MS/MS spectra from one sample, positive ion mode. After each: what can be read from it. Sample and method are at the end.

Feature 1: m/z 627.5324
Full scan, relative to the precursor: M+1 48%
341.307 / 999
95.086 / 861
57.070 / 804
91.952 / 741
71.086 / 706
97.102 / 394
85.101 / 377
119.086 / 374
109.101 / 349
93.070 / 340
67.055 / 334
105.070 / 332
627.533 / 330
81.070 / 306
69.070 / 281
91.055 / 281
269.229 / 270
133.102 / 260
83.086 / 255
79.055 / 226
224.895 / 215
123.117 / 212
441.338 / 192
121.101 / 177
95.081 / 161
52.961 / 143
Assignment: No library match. Candidate ion formulas, none certain: C41H71O4+, score 0.42. By mass alone: 133.102 C10H13+, 123.117 C9H15+, 121.101 C9H13+, 119.086 C9H11+, 109.101 C8H13+, 105.070 C8H9+, 97.102 C7H13+, 95.086 C7H11+, 93.070 C7H9+, 91.055 C7H7+, 85.101 C6H13+, 83.086 C6H11+, 81.070 C6H9+, 79.055 C6H7+, 71.086 C5H11+, 69.070 C5H9+, 67.055 C5H7+, 57.070 C4H9+. tR 875 s. CE 27.5.

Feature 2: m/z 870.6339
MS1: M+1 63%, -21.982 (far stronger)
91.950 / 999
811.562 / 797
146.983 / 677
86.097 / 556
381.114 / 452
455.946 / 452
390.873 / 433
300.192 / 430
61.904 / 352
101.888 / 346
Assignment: Ion formula probably C50H90NNaO7P+. This ion alone may not settle the call. tR 875 s. CE 27.5.

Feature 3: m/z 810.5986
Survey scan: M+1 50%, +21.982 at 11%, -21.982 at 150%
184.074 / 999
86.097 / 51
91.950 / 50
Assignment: Likely formula C46H84NO8P ([M+H]+, ion C46H85NO8P+). tR 877 s. CE 27.5.
Peak formulas, by exact mass: m/z 86.097 C5H12N+ | m/z 184.074 C5H15NO4P+

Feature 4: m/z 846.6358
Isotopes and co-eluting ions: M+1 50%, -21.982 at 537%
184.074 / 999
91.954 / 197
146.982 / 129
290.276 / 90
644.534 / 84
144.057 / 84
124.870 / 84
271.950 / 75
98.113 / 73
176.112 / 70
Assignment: Ion formula probably C48H90NNaO7P+. This scan alone may not settle the call. tR 878 s. CE 27.5.
Peak formulas, by exact mass: m/z 146.982 C2H5NaO4P+ | m/z 644.534 C35H76NNaO5P+

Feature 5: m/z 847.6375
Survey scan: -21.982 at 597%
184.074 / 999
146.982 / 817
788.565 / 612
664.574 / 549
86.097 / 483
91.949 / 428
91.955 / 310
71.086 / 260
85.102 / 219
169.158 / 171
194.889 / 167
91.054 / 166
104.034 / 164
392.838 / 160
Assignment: Ion formula probably C48H90NNaO7P+. Likely class: Glycerophospholipids. What was isolated is the M+1 isotope of that ion. tR 883 s. CE 27.5.

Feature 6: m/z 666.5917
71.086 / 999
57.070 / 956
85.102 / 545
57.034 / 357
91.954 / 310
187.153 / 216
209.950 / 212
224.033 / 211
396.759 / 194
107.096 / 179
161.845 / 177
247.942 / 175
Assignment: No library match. No formula scored well. By mass alone: 85.102 C6H13+, 71.086 C5H11+, 57.070 C4H9+, 57.034 C3H5O+. tR 884 s. CE 27.5.

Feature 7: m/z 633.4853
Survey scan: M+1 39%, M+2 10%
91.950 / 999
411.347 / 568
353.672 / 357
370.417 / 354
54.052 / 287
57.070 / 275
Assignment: Composition C37H70KO5+; not identified further. This ion alone may not settle the call. tR 884 s. CE 27.5.

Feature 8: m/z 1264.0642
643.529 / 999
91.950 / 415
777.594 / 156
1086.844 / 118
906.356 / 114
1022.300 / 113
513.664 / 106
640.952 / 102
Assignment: Ion formula probably C78H144NaO10+. This ion alone may not settle the call. Much of the strong signal is not assigned to this ion. tR 886 s. CE 27.5.

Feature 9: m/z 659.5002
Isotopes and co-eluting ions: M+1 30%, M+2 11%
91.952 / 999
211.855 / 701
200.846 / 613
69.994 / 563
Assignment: Composition C39H72KO5+; not identified further. This ion alone may not settle the call. Much of the strong signal is not assigned to this ion. tR 886 s. CE 27.5.

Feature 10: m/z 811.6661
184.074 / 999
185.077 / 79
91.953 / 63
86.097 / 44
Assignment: [M+H]+ of SM 42:3;O2, C47H91N2O6P. This scan alone may not settle the call. The spectrum may be mixed. tR 891 s. CE 27.5.
Peak formulas, by exact mass: m/z 86.097 C5H12N+ | m/z 184.074 C5H15NO4P+

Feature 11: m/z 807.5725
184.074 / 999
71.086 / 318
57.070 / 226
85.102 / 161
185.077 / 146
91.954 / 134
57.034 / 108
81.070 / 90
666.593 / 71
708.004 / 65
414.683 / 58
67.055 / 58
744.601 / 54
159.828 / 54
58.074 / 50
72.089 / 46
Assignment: Tentatively the lipid PC 38:6 (C46H80NO8P, [M+H]+). What was isolated is the M+1 isotope of that ion. The spectrum may be mixed. tR 891 s. CE 27.5.

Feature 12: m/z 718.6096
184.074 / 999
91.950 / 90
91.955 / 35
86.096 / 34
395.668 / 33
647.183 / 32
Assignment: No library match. Candidate ion formulas, none certain: C41H85NO6P+, score 0.19. tR 892 s. CE 27.5.

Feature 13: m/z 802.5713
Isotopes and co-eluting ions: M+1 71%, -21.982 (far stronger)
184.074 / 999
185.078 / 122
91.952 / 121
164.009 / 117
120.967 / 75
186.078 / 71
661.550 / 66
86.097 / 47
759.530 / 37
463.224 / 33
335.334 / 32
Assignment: Ion formula probably C45H82NNaO7P+. This ion alone may not settle the call. tR 893 s. CE 27.5.
Peak formulas, by exact mass: m/z 86.097 C5H12N+ | m/z 164.009 C2H8NNaO4P+

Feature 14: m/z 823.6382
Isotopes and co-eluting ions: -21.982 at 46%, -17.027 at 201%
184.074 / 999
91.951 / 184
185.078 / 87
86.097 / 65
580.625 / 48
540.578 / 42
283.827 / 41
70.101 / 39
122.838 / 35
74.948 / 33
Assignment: Likely the lipid PC O-40:5 (C48H88NO7P, [M+H]+). What was isolated is the M+1 isotope of that ion. tR 894 s. CE 27.5.

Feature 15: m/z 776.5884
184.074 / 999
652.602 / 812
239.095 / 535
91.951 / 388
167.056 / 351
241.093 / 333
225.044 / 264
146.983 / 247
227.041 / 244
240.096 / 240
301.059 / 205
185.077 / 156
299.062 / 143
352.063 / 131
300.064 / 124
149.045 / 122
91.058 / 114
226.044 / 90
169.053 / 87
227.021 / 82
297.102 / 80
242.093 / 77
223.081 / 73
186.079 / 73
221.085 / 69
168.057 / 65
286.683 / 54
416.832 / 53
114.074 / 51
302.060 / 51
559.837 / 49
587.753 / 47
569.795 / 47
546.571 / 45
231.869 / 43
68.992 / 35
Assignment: Ion formula probably C44H84NNaO6P+. This ion alone may not settle the call. The spectrum may be mixed. tR 898 s. CE 27.5.

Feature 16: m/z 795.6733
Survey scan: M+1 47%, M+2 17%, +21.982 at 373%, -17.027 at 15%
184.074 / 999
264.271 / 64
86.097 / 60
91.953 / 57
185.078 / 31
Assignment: Tentatively the lipid SM 42:2;O2 (C47H93N2O6P, [M+H-H2O]+). This ion alone may not settle the call. tR 898 s. CE 27.5.
Peak formulas, by exact mass: m/z 86.097 C5H12N+ | m/z 184.074 C5H15NO4P+ | m/z 264.271 C18H34N+

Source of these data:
Organism or sample type: Mus musculus
Instrument: Thermo Q Exactive Orbitrap
Study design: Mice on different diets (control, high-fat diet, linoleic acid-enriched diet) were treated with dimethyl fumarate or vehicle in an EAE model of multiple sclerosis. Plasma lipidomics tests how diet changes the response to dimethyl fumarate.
Treatment: dimethyl fumarate
Material: blood plasma
Medium: control diet
Sample metadata: chromatography: Reversed phase; Thermo Acclaim C30 (150 x 2.1mm,3um); diet: ctrl
Data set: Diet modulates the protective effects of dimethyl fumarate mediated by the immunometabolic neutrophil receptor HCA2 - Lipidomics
